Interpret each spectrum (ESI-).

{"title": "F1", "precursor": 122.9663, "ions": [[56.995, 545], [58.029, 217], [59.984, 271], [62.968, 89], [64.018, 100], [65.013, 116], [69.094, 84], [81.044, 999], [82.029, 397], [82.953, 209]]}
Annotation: Unassigned. Observed at 251 s. Energy setting: 35.

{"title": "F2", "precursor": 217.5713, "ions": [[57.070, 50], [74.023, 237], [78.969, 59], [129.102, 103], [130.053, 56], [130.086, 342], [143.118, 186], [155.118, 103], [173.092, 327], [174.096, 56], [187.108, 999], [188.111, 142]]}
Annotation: No confident match or formula. Observed at 253 s. Energy setting: 35.

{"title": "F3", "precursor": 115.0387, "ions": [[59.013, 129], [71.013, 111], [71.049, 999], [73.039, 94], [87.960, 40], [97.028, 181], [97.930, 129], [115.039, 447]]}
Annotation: Likely formula C5H8O3 ([M-H]-, ion C5H7O3-). (p = 0.85). Observed at 266 s. Energy setting: 35.
Peak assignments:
59.013 C2H3O2-
71.013 C3H3O2-
71.049 C4H7O-
97.028 C5H5O2-
115.039 C5H7O3- precursor
Structure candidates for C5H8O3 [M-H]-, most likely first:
5-oxopentanoate, O=CCCCC(=O)O 0.18
Levulinic acid, CC(=O)CCC(=O)O 0.07
4-hydroxypent-2-enoic acid, CC(O)C=CC(=O)O 0.06
2-Methylacetoacetic acid, CC(=O)C(C)C(=O)O 0.04
5-hydroxypent-4-enoic acid, O=C(O)CCC=CO (in silico) 0.03
none of these 0.62

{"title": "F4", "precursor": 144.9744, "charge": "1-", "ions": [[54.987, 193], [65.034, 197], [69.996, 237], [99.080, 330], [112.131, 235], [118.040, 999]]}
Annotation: Unknown. Observed at 275 s. Energy setting: 35.

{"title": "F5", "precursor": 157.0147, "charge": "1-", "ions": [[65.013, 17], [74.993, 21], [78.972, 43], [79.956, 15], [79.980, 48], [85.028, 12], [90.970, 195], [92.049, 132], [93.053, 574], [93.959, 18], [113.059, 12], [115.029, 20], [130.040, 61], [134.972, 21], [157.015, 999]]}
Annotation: Small ions: 92.049 C6H6N-. Observed at 277 s. Energy setting: 35.

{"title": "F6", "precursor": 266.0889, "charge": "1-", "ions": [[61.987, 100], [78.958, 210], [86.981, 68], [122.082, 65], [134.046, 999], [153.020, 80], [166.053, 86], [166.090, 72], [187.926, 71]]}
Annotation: Losses from the precursor: C5H8O4 to 134.046. Small ions: 134.046 C5H4N5-. Possible markers: 134.046 (deprotonated adenine). Ranked ion formulas (unconfirmed): C10H12N5O4- 0.20. Observed at 284 s. Energy setting: 35.

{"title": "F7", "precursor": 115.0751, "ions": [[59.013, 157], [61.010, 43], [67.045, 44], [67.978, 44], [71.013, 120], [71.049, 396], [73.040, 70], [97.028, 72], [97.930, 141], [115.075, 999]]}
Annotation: Losses from the precursor: C4H8 to 59.013. Small ions: 73.040 C2H5N2O-, 71.013 C3H3O2-. The spectrum may be mixed. Observed at 289 s. Energy setting: 35.

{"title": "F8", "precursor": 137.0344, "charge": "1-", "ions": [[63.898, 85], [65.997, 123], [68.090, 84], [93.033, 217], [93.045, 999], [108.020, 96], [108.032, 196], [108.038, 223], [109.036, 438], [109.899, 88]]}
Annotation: Losses from the precursor: CO2 to 93.045. Small ions: 93.045 C5H5N2-, 93.033 C6H5O-. Possible markers: 93.033 (phenolate). The spectrum may be mixed. Observed at 295 s. Energy setting: 35.

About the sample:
Instrument: Q Exactive
Material: marine particulate matter on filter
Setting: Puget Sound seawater, 8 m depth, summer
Dose: 90 nM
Latitude and longitude as deposited: 48.15 N, 123.01 W
Time: 48 hours
Method: HILIC negative mode DDA
Treatment: 13C7,15N-labelled homarine
Data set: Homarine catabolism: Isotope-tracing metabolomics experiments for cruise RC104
